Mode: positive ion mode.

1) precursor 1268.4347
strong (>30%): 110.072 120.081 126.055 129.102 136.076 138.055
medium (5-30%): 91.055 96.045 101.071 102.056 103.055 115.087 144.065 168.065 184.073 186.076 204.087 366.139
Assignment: By mass alone: 144.065 C6H10NO3+, 120.081 C8H10N+, 115.087 C5H11N2O+, 110.072 C5H8N3+, 103.055 C8H7+, 102.056 C4H8NO2+, 101.071 C4H9N2O+, 96.045 C5H6NO+, 91.055 C7H7+. Possible markers: 120.081 (phenylalanine immonium), 110.072 (histidine immonium), 91.055 (benzyl or tropylium). Observed at 354 s.

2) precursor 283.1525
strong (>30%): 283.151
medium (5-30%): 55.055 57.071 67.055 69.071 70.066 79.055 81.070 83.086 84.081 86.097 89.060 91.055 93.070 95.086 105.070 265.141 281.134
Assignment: By mass alone: 105.070 C8H9+, 95.086 C7H11+, 93.070 C7H9+, 91.055 C7H7+, 89.060 C4H9O2+, 86.097 C5H12N+, 84.081 C5H10N+, 83.086 C6H11+, 81.070 C6H9+, 79.055 C6H7+, 70.066 C4H8N+, 69.071 C5H9+, 67.055 C5H7+, 57.071 C4H9+, 55.055 C4H7+. Possible markers: 91.055 (benzyl or tropylium), 89.060 (polyethylene glycol unit), 86.097 (leucine or isoleucine immonium). Observed at 132 s.

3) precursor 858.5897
strong (>30%): 86.097 [C5H12N+] 184.073 [C5H15NO4P+]
medium (5-30%): 60.081 [C3H10N+] 125.000 [C2H6O4P+] 185.077
weak (<5%): 67.055 71.074 81.070 87.100 91.055 98.985 104.107 146.982
Assignment: Tentative composition C46H85NO11P+. Likely class: Glycerophospholipids. Observed at 225 s.

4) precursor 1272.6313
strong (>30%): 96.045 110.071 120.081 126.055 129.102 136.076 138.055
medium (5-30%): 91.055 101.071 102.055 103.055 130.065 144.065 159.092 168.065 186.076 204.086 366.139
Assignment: By mass alone: 159.092 C10H11N2+, 144.065 C6H10NO3+, 130.065 C9H8N+, 120.081 C8H10N+, 110.071 C5H8N3+, 103.055 C8H7+, 102.055 C4H8NO2+, 101.071 C4H9N2O+, 96.045 C5H6NO+, 91.055 C7H7+. Possible markers: 130.065 (indole methylene), 120.081 (phenylalanine immonium), 110.071 (histidine immonium). Observed at 357 s.

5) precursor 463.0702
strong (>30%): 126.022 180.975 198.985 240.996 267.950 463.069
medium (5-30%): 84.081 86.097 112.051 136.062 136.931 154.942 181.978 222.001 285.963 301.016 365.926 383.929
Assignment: By mass alone: 86.097 C5H12N+, 84.081 C5H10N+. Possible markers: 84.081 (lysine or pipecolate immonium). Observed at 24 s.

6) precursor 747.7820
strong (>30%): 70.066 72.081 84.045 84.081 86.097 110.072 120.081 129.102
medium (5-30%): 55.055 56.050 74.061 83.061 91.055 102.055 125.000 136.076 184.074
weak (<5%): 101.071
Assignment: By mass alone: 120.081 C8H10N+, 110.072 C5H8N3+, 102.055 C4H8NO2+, 91.055 C7H7+, 86.097 C5H12N+, 84.081 C5H10N+, 84.045 C4H6NO+, 83.061 C4H7N2+, 74.061 C3H8NO+, 72.081 C4H10N+, 70.066 C4H8N+, 56.050 C3H6N+, 55.055 C4H7+. Possible markers: 120.081 (phenylalanine immonium), 110.072 (histidine immonium), 84.081 (lysine or pipecolate immonium). Observed at 358 s.

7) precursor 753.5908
strong (>30%): 70.066 [C4H8N+] 72.081 [C4H10N+] 84.081 [C5H10N+] 86.097 [C5H12N+] 120.081 [C8H10N+] 129.102 [C6H13N2O+]
medium (5-30%): 55.055 [C4H7+] 56.050 [C3H6N+] 60.045 [C2H6NO+] 69.071 [C5H9+] 74.061 [C3H8NO+] 84.045 [C4H6NO+] 91.055 [C7H7+] 102.055 [C4H8NO2+] 104.053 110.072 136.076 [C8H10NO+] 184.073
Assignment: Probably SM 36:1;O2, C41H83N2O6P, as [M+Na]+. This ion alone may not settle the call. Observed at 355 s.

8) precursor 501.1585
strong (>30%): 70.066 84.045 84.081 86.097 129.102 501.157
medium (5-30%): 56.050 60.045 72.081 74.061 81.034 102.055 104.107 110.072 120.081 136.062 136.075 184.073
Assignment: By mass alone: 120.081 C8H10N+, 110.072 C5H8N3+, 104.107 C5H14NO+, 102.055 C4H8NO2+, 86.097 C5H12N+, 84.081 C5H10N+, 84.045 C4H6NO+, 81.034 C5H5O+, 74.061 C3H8NO+, 72.081 C4H10N+, 70.066 C4H8N+, 60.045 C2H6NO+, 56.050 C3H6N+. Possible markers: 110.072 (histidine immonium), 84.081 (lysine or pipecolate immonium), 84.045 (glutamate or glutamine fragment). Observed at 127 s.

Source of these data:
Organism or sample type: Mus musculus
Acquired on: Q Exactive
Material: heart slices
Extract: methanol-water (1:1)
Latitude and longitude as deposited: 35.19 N, 97.44 W
Method: C8 column, positive mode, Q Exactive
Title: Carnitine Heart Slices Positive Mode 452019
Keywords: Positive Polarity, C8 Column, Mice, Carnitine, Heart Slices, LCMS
